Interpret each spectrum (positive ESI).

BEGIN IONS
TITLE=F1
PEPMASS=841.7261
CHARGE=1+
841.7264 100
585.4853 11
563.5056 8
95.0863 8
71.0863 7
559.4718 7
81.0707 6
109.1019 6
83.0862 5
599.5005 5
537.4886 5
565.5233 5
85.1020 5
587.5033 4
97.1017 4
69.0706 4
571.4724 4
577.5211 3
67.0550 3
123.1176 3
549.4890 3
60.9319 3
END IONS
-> The ion is C52H98NaO6+. Retention 15.0 min.
Fragment ions: 67.0550 = C5H7+; 69.0706 = C5H9+; 71.0863 = C5H11+; 81.0707 = C6H9+; 83.0862 = C6H11+; 85.1020 = C6H13+; 95.0863 = C7H11+; 97.1017 = C7H13+; 109.1019 = C8H13+; 123.1176 = C9H15+; 559.4718 = C34H64NaO4+; 565.5233 = C36H69O4+; 571.4724 = C35H64NaO4+; 587.5033 = C36H68NaO4+; 841.7264 = C52H98NaO6+ precursor

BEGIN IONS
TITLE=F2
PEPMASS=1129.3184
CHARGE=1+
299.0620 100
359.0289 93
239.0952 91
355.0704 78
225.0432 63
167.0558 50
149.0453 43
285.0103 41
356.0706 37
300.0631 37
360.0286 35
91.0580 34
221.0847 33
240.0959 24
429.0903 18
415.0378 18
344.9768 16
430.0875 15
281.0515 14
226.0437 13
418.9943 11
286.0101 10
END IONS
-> Small ions: 149.0453 C5H9O5+. Retention 15.1 min.

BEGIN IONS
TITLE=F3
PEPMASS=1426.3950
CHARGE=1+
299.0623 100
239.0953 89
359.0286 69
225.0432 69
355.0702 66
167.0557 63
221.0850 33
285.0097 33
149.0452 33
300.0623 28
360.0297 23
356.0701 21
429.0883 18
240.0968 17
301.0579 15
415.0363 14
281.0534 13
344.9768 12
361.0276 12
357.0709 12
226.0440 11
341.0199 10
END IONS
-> Small ions: 149.0452 C5H9O5+. Retention 15.1 min.

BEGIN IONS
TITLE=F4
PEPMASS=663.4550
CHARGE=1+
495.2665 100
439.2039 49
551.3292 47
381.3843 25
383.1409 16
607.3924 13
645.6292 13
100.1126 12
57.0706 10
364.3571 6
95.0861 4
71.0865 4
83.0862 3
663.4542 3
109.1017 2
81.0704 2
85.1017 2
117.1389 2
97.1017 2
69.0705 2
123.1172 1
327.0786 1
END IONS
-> [M+H]+ of C42H63O4P; probably Tris(2,4-di-tert-butylphenyl)phosphate, CC(C)(C)c1ccc(OP(=O)(Oc2ccc(C(C)(C)C)cc2C(C)(C)C)Oc2ccc(C(C)(C)C)cc2C(C)(C)C)c(C(C)(C)C)c1 or a near isomer. Retention 15.1 min.
Fragment ions: 57.0706 = C4H9+; 383.1409 = C22H24O4P+; 439.2039 = C26H32O4P+; 495.2665 = C30H40O4P+; 551.3292 = C34H48O4P+; 607.3924 = C38H56O4P+; 663.4542 = C42H64O4P+ precursor
Structure candidates for C42H63O4P [M+H]+, most likely first: Tris(2,4-di-tert-butylphenyl)phosphate, CC(C)(C)c1ccc(OP(=O)(Oc2ccc(C(C)(C)C)cc2C(C)(C)C)Oc2ccc(C(C)(C)C)cc2C(C)(C)C)c(C(C)(C)C)c1 (41%); tris(3,5-ditert-butylphenyl) phosphate, CC(C)(C)c1cc(OP(=O)(Oc2cc(C(C)(C)C)cc(C(C)(C)C)c2)Oc2cc(C(C)(C)C)cc(C(C)(C)C)c2)cc(C(C)(C)C)c1 (3%); other (56%)

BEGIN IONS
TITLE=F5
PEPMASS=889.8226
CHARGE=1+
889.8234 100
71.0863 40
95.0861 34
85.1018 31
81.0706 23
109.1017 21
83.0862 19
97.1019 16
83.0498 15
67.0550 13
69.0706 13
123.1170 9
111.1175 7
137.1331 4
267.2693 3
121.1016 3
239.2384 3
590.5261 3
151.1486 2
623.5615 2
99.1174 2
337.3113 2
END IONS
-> Small ions: 151.1486 C11H19+, 137.1331 C10H17+, 123.1170 C9H15+, 121.1016 C9H13+, 111.1175 C8H15+, 109.1017 C8H13+, 99.1174 C7H15+, 97.1019 C7H13+, 95.0861 C7H11+, 85.1018 C6H13+, 83.0862 C6H11+, 83.0498 C5H7O+, 81.0706 C6H9+, 71.0863 C5H11+, 69.0706 C5H9+, 67.0550 C5H7+. Retention 15.2 min.

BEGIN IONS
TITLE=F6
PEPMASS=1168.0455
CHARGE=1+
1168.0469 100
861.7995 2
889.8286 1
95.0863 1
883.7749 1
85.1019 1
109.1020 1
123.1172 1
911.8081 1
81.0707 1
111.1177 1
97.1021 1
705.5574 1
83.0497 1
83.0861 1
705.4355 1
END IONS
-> C73H140NaO8+; most likely C73H140O8 as [M+Na]+. No structure assigned. Another ion of the same compound would help confirm this. Retention 15.2 min.
Fragment ions: 81.0707 = C6H9+; 83.0497 = C5H7O+; 83.0861 = C6H11+; 85.1019 = C6H13+; 95.0863 = C7H11+; 97.1021 = C7H13+; 109.1020 = C8H13+; 111.1177 = C8H15+; 123.1172 = C9H15+; 883.7749 = C55H104NaO6+; 889.8286 = C57H109O6+; 911.8081 = C57H108NaO6+; 1168.0469 = C73H140NaO8+ precursor

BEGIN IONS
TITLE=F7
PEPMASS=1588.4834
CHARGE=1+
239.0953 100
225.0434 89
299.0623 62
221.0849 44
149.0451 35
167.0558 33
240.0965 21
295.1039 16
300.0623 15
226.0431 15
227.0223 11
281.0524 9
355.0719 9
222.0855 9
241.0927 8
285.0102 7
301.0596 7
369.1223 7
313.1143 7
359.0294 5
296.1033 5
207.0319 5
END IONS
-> Reads as siloxane background ion. Retention 15.2 min.

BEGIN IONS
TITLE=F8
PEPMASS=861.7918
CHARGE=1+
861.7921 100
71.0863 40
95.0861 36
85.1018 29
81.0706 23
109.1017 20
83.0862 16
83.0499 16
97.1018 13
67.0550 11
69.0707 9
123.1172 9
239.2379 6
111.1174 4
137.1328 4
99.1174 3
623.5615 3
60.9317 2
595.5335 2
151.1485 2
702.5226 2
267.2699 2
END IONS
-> C55H105O6+; most likely C55H104O6 as [M+H]+. No structure assigned. Retention 15.2 min.
Fragment ions: 67.0550 = C5H7+; 69.0707 = C5H9+; 71.0863 = C5H11+; 81.0706 = C6H9+; 83.0499 = C5H7O+; 83.0862 = C6H11+; 85.1018 = C6H13+; 95.0861 = C7H11+; 97.1018 = C7H13+; 99.1174 = C7H15+; 109.1017 = C8H13+; 111.1174 = C8H15+; 123.1172 = C9H15+; 137.1328 = C10H17+; 151.1485 = C11H19+; 239.2379 = C16H31O+; 595.5335 = C37H71O5+; 623.5615 = C39H75O5+; 861.7921 = C55H105O6+ precursor

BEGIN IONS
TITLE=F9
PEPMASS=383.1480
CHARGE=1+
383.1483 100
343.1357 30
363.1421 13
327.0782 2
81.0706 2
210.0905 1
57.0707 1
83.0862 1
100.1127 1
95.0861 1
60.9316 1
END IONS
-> Precursor loses HF to 363.1421. Small ions: 81.0706 C6H9+. Retention 15.3 min.

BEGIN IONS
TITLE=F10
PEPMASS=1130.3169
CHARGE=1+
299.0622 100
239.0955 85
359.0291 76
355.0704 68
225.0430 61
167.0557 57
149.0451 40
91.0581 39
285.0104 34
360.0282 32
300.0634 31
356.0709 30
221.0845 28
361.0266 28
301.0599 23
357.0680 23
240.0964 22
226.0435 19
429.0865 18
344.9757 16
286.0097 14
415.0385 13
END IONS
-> Small ions: 149.0451 C5H9O5+. Retention 15.3 min.

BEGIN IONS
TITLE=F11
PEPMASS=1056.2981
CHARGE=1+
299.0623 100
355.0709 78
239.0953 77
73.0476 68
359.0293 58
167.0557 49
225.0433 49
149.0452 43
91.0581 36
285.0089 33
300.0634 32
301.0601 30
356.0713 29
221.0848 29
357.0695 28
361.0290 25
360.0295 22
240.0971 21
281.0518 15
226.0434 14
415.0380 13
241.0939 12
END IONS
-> Small ions: 149.0452 C5H9O5+. Retention 15.4 min.

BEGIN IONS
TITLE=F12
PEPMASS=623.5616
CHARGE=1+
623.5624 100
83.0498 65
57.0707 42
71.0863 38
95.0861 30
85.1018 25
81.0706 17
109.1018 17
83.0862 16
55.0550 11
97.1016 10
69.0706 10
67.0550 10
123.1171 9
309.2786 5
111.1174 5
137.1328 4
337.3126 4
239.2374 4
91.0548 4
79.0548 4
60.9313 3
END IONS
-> [M+H-H2O]+ of C39H76O6; a weak lead is CCCCCCCCCCCCCCCCCC(=O)OCC(CO)(CO)COC(=O)CCCCCCCCCCCCCCC or something close to it. Retention 15.4 min.
Fragment ions: 55.0550 = C4H7+; 57.0707 = C4H9+; 67.0550 = C5H7+; 69.0706 = C5H9+; 71.0863 = C5H11+; 79.0548 = C6H7+; 81.0706 = C6H9+; 83.0498 = C5H7O+; 83.0862 = C6H11+; 85.1018 = C6H13+; 91.0548 = C7H7+; 95.0861 = C7H11+; 97.1016 = C7H13+; 109.1018 = C8H13+; 111.1174 = C8H15+; 123.1171 = C9H15+; 137.1328 = C10H17+; 239.2374 = C16H31O+; 337.3126 = C22H41O2+; 623.5624 = C39H75O5+ precursor
Structure candidates for C39H76O6 [M+H-H2O]+, most likely first: CCCCCCCCCCCCCCCCCC(=O)OCC(CO)(CO)COC(=O)CCCCCCCCCCCCCCC (67%); other (33%)

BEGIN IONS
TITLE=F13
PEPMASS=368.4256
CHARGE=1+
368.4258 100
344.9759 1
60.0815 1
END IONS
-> Best ion formula, uncertain: C25H54N+. Retention 15.5 min.

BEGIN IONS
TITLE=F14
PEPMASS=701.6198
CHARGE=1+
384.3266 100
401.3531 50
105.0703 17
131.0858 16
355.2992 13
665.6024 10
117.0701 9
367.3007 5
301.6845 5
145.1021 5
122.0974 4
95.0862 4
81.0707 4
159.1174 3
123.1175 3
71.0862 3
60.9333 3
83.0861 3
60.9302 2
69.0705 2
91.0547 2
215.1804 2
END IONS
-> Best ion formula, uncertain: C44H81N2O4+. Retention 15.5 min.
Fragment ions: 105.0703 = C8H9+; 117.0701 = C9H9+; 131.0858 = C10H11+; 145.1021 = C11H13+; 367.3007 = C26H39O+; 384.3266 = C26H42NO+; 401.3531 = C26H45N2O+; 665.6024 = C44H77N2O2+
Structure candidates for C44H80N2O4 [M+H]+, most likely first: CCCCCCC(O)CCCCCCCCCCC(=O)NCc1cccc(CNC(=O)CCCCCCCCCCC(O)CCCCCC)c1 (33%); other (67%)

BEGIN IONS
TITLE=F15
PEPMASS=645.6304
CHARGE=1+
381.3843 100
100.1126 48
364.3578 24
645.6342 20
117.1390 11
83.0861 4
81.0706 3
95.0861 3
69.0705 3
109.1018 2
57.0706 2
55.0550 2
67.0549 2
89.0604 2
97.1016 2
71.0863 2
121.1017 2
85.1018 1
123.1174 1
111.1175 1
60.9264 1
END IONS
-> [M+H]+ of C42H80N2O2; a weak lead is N-[6-[[(Z)-octadec-9-enoyl]amino]hexyl]octadec-9-enamide, CCCCCCCCC=CCCCCCCCC(=O)NCCCCCCNC(=O)CCCCCCCC=CCCCCCCCC or something close to it. Retention 15.6 min.
Fragment ions: 83.0861 = C6H11+; 100.1126 = C6H14N+; 117.1390 = C6H17N2+; 364.3578 = C24H46NO+; 381.3843 = C24H49N2O+; 645.6342 = C42H81N2O2+ precursor
Structure candidates for C42H80N2O2 [M+H]+, most likely first: N-[6-[[(Z)-octadec-9-enoyl]amino]hexyl]octadec-9-enamide, CCCCCCCCC=CCCCCCCCC(=O)NCCCCCCNC(=O)CCCCCCCC=CCCCCCCCC (44%); other (56%)

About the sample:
Species: Danio rerio
Mass spectrometer: Thermo Q Exactive HF-X Orbitrap
Preparation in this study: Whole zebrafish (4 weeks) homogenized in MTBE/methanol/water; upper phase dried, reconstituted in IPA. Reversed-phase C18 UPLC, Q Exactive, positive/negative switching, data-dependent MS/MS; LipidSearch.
Genotype: tango2 mutant
Material: muscle
Method: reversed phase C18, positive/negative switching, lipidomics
Time: 4 weeks
Run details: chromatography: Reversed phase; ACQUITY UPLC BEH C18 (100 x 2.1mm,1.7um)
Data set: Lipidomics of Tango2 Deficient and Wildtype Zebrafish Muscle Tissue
